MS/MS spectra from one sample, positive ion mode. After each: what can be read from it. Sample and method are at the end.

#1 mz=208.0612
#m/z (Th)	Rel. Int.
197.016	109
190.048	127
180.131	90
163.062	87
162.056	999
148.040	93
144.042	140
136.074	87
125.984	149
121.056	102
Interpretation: Ion formula C10H10NO4+; adduct and structure open. This scan alone may not settle the call. Retention 1.5 min.

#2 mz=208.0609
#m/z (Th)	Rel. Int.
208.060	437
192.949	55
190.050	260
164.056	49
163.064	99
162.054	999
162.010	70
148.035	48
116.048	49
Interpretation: Ion formula C10H10NO4+; adduct and structure open. This scan alone may not settle the call. Retention 1.5 min.

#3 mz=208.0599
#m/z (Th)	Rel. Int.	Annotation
208.059	345
190.048	239
163.056	83
162.054	999	C9H8NO2+
144.045	66	C9H6NO+
Interpretation: C10H10NO4+; most likely C10H9NO4 as [M+H]+. No structure assigned. This scan alone may not settle the call. Retention 1.5 min.

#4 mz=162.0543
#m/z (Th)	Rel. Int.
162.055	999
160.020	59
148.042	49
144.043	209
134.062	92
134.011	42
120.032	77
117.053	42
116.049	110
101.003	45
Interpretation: Best ion formula, uncertain: C9H8NO2+. This scan alone may not settle the call. Retention 1.5 min.

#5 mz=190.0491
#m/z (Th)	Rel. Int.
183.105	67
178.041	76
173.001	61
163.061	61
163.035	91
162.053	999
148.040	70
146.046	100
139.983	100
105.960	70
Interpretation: Ion formula C10H8NO3+; adduct and structure open. This scan alone may not settle the call. Retention 1.6 min.

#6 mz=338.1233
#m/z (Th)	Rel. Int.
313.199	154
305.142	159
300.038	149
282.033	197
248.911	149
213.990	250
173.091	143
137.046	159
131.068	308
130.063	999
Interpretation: Ion formula C16H20NO7+; adduct and structure open. This scan alone may not settle the call. Retention 1.6 min.

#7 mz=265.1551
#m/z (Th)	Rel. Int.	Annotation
265.154	631	C14H21N2O3+ precursor
196.060	77
192.089	269	C10H12N2O2+•
180.076	83
179.016	136
177.054	999	C10H9O3+
145.030	127
134.059	72	C8H8NO+
89.105	100
88.030	80
Interpretation: [M+H]+ of C14H20N2O3; a weak lead is Feruloylputrescine, COc1cc(C=CC(=O)NCCCCN)ccc1O or something close to it. Retention 1.8 min.
Structure candidates for C14H20N2O3 [M+H]+, most likely first: Feruloylputrescine, COc1cc(C=CC(=O)NCCCCN)ccc1O 0.45 | COc1ccc(C=CC(=O)NCCCCN)cc1O 0.09 | something else 0.46

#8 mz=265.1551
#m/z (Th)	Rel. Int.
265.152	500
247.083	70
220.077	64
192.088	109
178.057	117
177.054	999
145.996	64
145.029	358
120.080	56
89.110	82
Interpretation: By mass alone: 120.080 C8H10N+. Tentative formulas, best first: C14H21N2O3+ 0.34. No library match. Retention 1.8 min.

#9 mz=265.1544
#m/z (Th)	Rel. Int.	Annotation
265.154	645	C14H21N2O3+ precursor
248.129	102	C14H18NO3+
238.085	44
178.057	116
177.054	999	C10H9O3+
149.055	66
145.028	147	C9H5O2+
89.106	48	C4H13N2+
Interpretation: [M+H]+ of C14H20N2O3; a weak lead is Feruloylputrescine, COc1cc(C=CC(=O)NCCCCN)ccc1O or something close to it. This scan alone may not settle the call. Retention 1.9 min.
Structure candidates for C14H20N2O3 [M+H]+, most likely first: Feruloylputrescine, COc1cc(C=CC(=O)NCCCCN)ccc1O 0.46 | COc1ccc(C=CC(=O)NCCCCN)cc1O 0.14 | something else 0.40

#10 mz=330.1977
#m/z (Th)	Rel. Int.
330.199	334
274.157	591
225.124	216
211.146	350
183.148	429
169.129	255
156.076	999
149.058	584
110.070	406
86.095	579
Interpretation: No confident formula. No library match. Retention 1.9 min.

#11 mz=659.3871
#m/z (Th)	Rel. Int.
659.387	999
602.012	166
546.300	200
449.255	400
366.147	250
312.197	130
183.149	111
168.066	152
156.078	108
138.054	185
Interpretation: By mass alone: 168.066 C8H10NO3+. No confident formula. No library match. Retention 2.0 min.

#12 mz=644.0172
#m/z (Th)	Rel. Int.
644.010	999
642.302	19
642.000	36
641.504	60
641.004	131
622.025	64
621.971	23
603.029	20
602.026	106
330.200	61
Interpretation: No confident formula. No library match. Retention 2.0 min.

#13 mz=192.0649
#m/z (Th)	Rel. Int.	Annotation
192.064	180	C10H10NO3+ precursor
175.060	56
174.054	442	C10H8NO2+
168.058	41
147.068	67
146.059	999	C9H8NO+
146.029	49
135.047	42
132.043	56	C8H6NO+
128.050	51	C9H6N+
Interpretation: Tentatively (2-oxo-2,3-dihydro-1H-indol-3-yl)acetic acid, O=C(O)CC1C(O)=Nc2ccccc21 (C10H9NO3, [M+H]+). This scan alone may not settle the call. Retention 2.1 min.
Structure candidates for C10H9NO3 [M+H]+, most likely first: (2-oxo-2,3-dihydro-1H-indol-3-yl)acetic acid, O=C(O)CC1C(O)=Nc2ccccc21 0.57 | 5-hydroxyindole-3-acetic acid, O=C(O)Cc1c[nH]c2ccc(O)cc12 0.04 | something else 0.39

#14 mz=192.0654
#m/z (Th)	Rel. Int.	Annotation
192.064	223	C10H10NO3+ precursor
175.057	59
174.054	328	C10H8NO2+
147.061	51
146.059	999	C9H8NO+
128.048	43
Interpretation: [M+H]+ of C10H9NO3, probably (2-oxo-2,3-dihydro-1H-indol-3-yl)acetic acid, O=C(O)CC1C(O)=Nc2ccccc21. Class: Indoles and derivatives. Retention 2.2 min.
Structure candidates for C10H9NO3 [M+H]+, most likely first: (2-oxo-2,3-dihydro-1H-indol-3-yl)acetic acid, O=C(O)CC1C(O)=Nc2ccccc21 0.78 | 4-hydroxy-1,2-dihydroquinoline-2-carboxylic acid, O=C(O)C1C=C(O)c2ccccc2N1 0.03 | something else 0.19

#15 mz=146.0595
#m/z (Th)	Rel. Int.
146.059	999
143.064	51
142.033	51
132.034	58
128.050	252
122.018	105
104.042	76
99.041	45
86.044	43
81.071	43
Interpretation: Ion formula C9H8NO+; adduct and structure open. This scan alone may not settle the call. Retention 2.2 min.

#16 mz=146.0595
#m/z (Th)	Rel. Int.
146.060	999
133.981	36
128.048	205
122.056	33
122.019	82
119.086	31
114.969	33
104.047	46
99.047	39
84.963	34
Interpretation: Ion formula C9H8NO+; adduct and structure open. This scan alone may not settle the call. Retention 2.2 min.

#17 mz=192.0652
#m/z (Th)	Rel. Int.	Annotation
192.065	244	C10H10NO3+ precursor
174.055	277	C10H8NO2+
147.062	87
146.059	999	C9H8NO+
132.043	55	C8H6NO+
128.048	94
Interpretation: Tentatively (2-oxo-2,3-dihydro-1H-indol-3-yl)acetic acid, O=C(O)CC1C(O)=Nc2ccccc21 (C10H9NO3, [M+H]+). This scan alone may not settle the call. Retention 2.2 min.
Structure candidates for C10H9NO3 [M+H]+, most likely first: (2-oxo-2,3-dihydro-1H-indol-3-yl)acetic acid, O=C(O)CC1C(O)=Nc2ccccc21 0.57 | 5-hydroxyindole-3-acetic acid, O=C(O)Cc1c[nH]c2ccc(O)cc12 0.04 | something else 0.39

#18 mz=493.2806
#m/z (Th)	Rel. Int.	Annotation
493.281	999	C28H37N4O4+ precursor
464.253	62	C27H34N3O4+
422.203	53
322.137	69
265.087	144	C17H13O3+
251.077	93	C10H11N4O4+
244.039	56
156.120	57
147.045	155	C9H7O2+
145.028	77	C9H5O2+
Interpretation: C28H37N4O4+; most likely C28H36N4O4 as [M+H]+. No structure assigned. This scan alone may not settle the call. Retention 2.3 min.
Structure candidates for C28H36N4O4 [M+H]+, most likely first: O=C1C2c3cc(ccc3OC2c2ccc(O)cc2)C2CC(O)=NCCCN1CCCCNCCCN2 0.22 | O=C1CC2NCCCNCCCCN(CCCN1)C(=O)C=Cc1ccc(O)c(c1)Oc1ccc2cc1 0.12 | O=C1CC2NCCCNCCCCN(CCCN1)C(=O)C1c3c(cccc32)OC1c1ccc(O)cc1 0.12 | something else 0.54

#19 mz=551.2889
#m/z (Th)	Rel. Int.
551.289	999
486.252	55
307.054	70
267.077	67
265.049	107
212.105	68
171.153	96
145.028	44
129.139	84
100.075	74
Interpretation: By mass alone: 129.139 C7H17N2+. No confident formula. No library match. Retention 2.4 min.

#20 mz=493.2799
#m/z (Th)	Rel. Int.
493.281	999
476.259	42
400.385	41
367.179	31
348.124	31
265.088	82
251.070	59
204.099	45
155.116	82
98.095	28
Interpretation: Ion formula C28H37N4O4+; adduct and structure open. This scan alone may not settle the call. Retention 2.4 min.

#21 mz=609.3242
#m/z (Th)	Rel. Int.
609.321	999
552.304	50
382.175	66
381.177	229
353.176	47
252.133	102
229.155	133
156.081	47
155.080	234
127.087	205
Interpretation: By mass alone: 127.087 C6H11N2O+. No confident formula. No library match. Retention 2.4 min.

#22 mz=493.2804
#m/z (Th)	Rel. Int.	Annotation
493.281	999	C28H37N4O4+ precursor
464.255	29	C27H34N3O4+
266.088	22
265.086	157	C17H13O3+
251.071	60	C16H11O3+
229.201	32	C11H25N4O+
214.191	22	C11H24N3O+
155.118	35	C8H15N2O+
120.058	18	C8H8O+•
119.050	22	C8H7O+
Interpretation: [M+H]+ of C28H36N4O4; a weak lead is O=C1CC2NCCCNCCCCN(CCCN1)C(=O)C1c3c(cccc32)OC1c1ccc(O)cc1 or something close to it. Retention 2.5 min.
Structure candidates for C28H36N4O4 [M+H]+, most likely first: O=C1C2c3cc(ccc3OC2c2ccc(O)cc2)C2CC(O)=NCCCN1CCCCNCCCN2 0.27 | O=C1CC2NCCCNCCCCN(CCCN1)C(=O)C=Cc1ccc(O)c(c1)Oc1ccc2cc1 0.15 | O=C1CC2NCCCNCCCCN(CCCN1)C(=O)C1c3c(cccc32)OC1c1ccc(O)cc1 0.14 | something else 0.44

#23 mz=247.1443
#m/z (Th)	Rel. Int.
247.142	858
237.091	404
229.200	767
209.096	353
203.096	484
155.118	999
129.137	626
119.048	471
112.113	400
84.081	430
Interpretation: Best ion formula, uncertain: C14H19N2O2+. This scan alone may not settle the call. Much of the strong signal is not assigned to this ion. Retention 2.5 min.

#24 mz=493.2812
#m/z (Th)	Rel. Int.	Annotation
493.281	999	C28H37N4O4+ precursor
464.256	33
266.089	27
265.086	105	C17H13O3+
251.071	49	C16H11O3+
229.200	35
223.076	18	C15H11O2+
155.117	42	C8H15N2O+
120.057	16	C8H8O+•
119.047	22	C6H5N3+•
Interpretation: [M+H]+ of C28H36N4O4; a weak lead is O=C1CC2NCCCNCCCCN(CCCN1)C(=O)C1c3c(cccc32)OC1c1ccc(O)cc1 or something close to it. Retention 2.5 min.
Structure candidates for C28H36N4O4 [M+H]+, most likely first: O=C1C2c3cc(ccc3OC2c2ccc(O)cc2)C2CC(O)=NCCCN1CCCCNCCCN2 0.27 | O=C1CC2NCCCNCCCCN(CCCN1)C(=O)C=Cc1ccc(O)c(c1)Oc1ccc2cc1 0.15 | O=C1CC2NCCCNCCCCN(CCCN1)C(=O)C1c3c(cccc32)OC1c1ccc(O)cc1 0.14 | something else 0.44

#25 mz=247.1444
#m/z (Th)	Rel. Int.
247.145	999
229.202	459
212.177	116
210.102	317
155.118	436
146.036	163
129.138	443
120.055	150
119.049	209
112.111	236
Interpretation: Best ion formula, uncertain: C14H19N2O2+. This scan alone may not settle the call. Retention 2.5 min.

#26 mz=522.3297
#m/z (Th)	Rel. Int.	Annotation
522.327	999	C26H44N5O6+ precursor
410.244	89	C24H32N3O3+
409.246	131
312.192	528	C15H26N3O4+
308.182	72	C12H26N3O6+
215.132	161
211.143	73
195.113	122	C10H15N2O2+
183.148	171	C10H19N2O+
86.097	165	C5H12N+
Interpretation: C26H44N5O6+; most likely C26H43N5O6 as [M+H]+. No structure assigned. Class: Polypeptides. This scan alone may not settle the call. Retention 2.5 min.
Structure candidates for C26H43N5O6 [M+H]+, most likely first: CCC(C)C(N)C(=O)N1CCCC1C(=O)N1CCCC1C(=O)N1CCCC1C(=O)NC(C(=O)O)C(C)C (in silico) 0.07 | CC(C)CC(N)C(=O)N1CCCC1C(=O)N1CCCC1C(=O)N1CCCC1C(=O)NC(C(=O)O)C(C)C (in silico) 0.06 | something else 0.87

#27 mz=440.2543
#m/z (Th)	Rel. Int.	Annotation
440.255	999
295.225	144	C16H29N3O2+•
294.216	358	C16H28N3O2+
277.198	185
223.145	149
206.115	427
162.050	89	C4H8N3O4+
148.047	77
147.043	331	C7H5N3O+•
147.021	74
Interpretation: C25H34N3O4+; most likely C25H33N3O4 as [M+H]+. No structure assigned. Retention 2.5 min.
Structure candidates for C25H33N3O4 [M+H]+, most likely first: O=C(C=Cc1ccc(O)cc1)NCCCCNCCCNC(=O)CCc1ccc(O)cc1 (in silico) 0.15 | O=C(C=Cc1ccc(O)cc1)NCCCNCCCCNC(=O)CCc1ccc(O)cc1 (in silico) 0.03 | something else 0.82

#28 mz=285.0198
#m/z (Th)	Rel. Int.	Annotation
285.020	309	C10H10ClN4O2S+ precursor
283.164	57
225.096	46
203.871	53
157.010	92
156.011	999	C6H6NO2S+
132.016	62
108.043	244	C4H4N4+•
93.045	72	C5H5N2+
92.048	158
Interpretation: Tentatively Sulfachloropyridazine, Nc1ccc(S(=O)(=O)Nc2ccc(Cl)nn2)cc1 (C10H9ClN4O2S, [M+H]+). Class: Benzene and substituted derivatives. This scan alone may not settle the call. Retention 2.5 min.
Structure candidates for C10H9ClN4O2S [M+H]+, most likely first: Sulfachloropyridazine, Nc1ccc(S(=O)(=O)Nc2ccc(Cl)nn2)cc1 0.54 | Sulfaclozine, Nc1ccc(S(=O)(=O)Nc2cncc(Cl)n2)cc1 0.33 | sulfachlorpyrazine, Nc1ccc(S(=O)(=O)Nc2cnc(Cl)cn2)cc1 0.03 | something else 0.10

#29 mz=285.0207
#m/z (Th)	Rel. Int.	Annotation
285.021	392	C10H10ClN4O2S+ precursor
157.012	75
156.011	999	C6H6NO2S+
108.043	110
92.050	136	C6H6N+
Interpretation: Tentatively Sulfachloropyridazine, Nc1ccc(S(=O)(=O)Nc2ccc(Cl)nn2)cc1 (C10H9ClN4O2S, [M+H]+). Class: Benzene and substituted derivatives. This scan alone may not settle the call. Retention 2.5 min.
Structure candidates for C10H9ClN4O2S [M+H]+, most likely first: Sulfachloropyridazine, Nc1ccc(S(=O)(=O)Nc2ccc(Cl)nn2)cc1 0.54 | Sulfaclozine, Nc1ccc(S(=O)(=O)Nc2cncc(Cl)n2)cc1 0.23 | something else 0.23

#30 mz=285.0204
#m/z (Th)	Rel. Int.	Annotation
285.022	466	C10H10ClN4O2S+ precursor
158.008	42
156.010	999	C6H6NO2S+ (piece *S(=O)(=O)c1ccc(N)cc1)
155.982	59
130.016	54	C4H5ClN3+ (piece *Nc1ccc(Cl)nn1)
108.045	264	C6H6NO+
92.048	166	C6H6N+ (piece *c1ccc(N)cc1)
Interpretation: [M+H]+ of C10H9ClN4O2S, probably Sulfachloropyridazine, Nc1ccc(S(=O)(=O)Nc2ccc(Cl)nn2)cc1. Class: Benzene and substituted derivatives. Retention 2.6 min.
Structure candidates for C10H9ClN4O2S [M+H]+, most likely first: Sulfachloropyridazine, Nc1ccc(S(=O)(=O)Nc2ccc(Cl)nn2)cc1 0.87 | Sulfaclozine, Nc1ccc(S(=O)(=O)Nc2cncc(Cl)n2)cc1 0.04 | something else 0.09

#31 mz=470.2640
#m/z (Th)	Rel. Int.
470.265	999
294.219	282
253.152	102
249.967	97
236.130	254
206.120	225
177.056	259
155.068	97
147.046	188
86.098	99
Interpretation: Best ion formula, uncertain: C26H36N3O5+. This scan alone may not settle the call. Retention 2.6 min.

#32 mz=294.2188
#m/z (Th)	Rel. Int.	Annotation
294.217	999	C16H28N3O2+ precursor
277.190	378	C16H25N2O2+
207.120	84
206.117	797	C12H16NO2+
195.905	80
158.131	57
115.039	57
112.115	71
109.107	78
107.047	69
Interpretation: C16H28N3O2+; most likely C16H27N3O2 as [M+H]+. No structure assigned. This scan alone may not settle the call. Retention 2.7 min.

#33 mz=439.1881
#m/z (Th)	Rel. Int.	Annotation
439.186	393	C24H27N2O6+ precursor
422.159	136	C24H24NO6+
292.201	428
275.176	201	C16H23N2O2+
256.060	113	C14H10NO4+
205.110	118	C12H15NO2+•
204.103	439
201.056	206
147.044	999	C9H7O2+
119.051	171
Interpretation: Best ion formula, uncertain: C24H27N2O6+. This scan alone may not settle the call. Retention 2.8 min.

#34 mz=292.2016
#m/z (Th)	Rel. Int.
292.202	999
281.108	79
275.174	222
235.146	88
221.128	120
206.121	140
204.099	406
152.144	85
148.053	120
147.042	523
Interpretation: C16H26N3O2+; most likely C16H25N3O2 as [M+H]+. No structure assigned. Retention 2.8 min.

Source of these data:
Organism: Homo sapiens
MS platform: impact
Run details: time: day 0; method: C18 reverse phase, ESI positive, Maxis Impact HD; extract: ethanol-water (9:1); material: feces; clinical group: healthy
Data set: Malawi Legume Study
